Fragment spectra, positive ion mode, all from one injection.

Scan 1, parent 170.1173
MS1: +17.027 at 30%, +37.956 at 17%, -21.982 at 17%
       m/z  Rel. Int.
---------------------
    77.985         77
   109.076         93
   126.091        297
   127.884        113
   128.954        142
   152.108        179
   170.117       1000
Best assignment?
Tentative composition C9H16NO2+. (p = 0.86). Retention 31 s.
Fragment ions: 126.091: C7H12NO+ loss of C2H4O; 152.108: C9H14NO+ loss of H2O; 170.117: precursor

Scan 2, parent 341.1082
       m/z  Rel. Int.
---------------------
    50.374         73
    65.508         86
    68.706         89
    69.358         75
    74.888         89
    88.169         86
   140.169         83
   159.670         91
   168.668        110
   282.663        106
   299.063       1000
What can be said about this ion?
Tentative composition C12H21O11+. (p = 0.54). Retention 32 s.
Fragment ions: 299.063: C9H15O11+ loss of C3H6

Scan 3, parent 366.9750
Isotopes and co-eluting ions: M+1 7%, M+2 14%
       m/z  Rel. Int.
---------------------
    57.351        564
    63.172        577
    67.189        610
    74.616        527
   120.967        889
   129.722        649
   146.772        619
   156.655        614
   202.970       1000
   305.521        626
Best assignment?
Reads as inorganic or metal-containing ion. A better scan would help confirm this. (p = 0.78). Retention 33 s.

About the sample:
Sample origin: Homo sapiens
Instrument: Thermo Scientific Q Exactive Orbitrap
Clinical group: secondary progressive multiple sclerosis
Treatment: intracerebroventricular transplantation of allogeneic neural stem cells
Time: 6 months after transplantation
Method: lipidomics positive mode
Material: cerebrospinal fluid
Run details: time group: FU6
Title: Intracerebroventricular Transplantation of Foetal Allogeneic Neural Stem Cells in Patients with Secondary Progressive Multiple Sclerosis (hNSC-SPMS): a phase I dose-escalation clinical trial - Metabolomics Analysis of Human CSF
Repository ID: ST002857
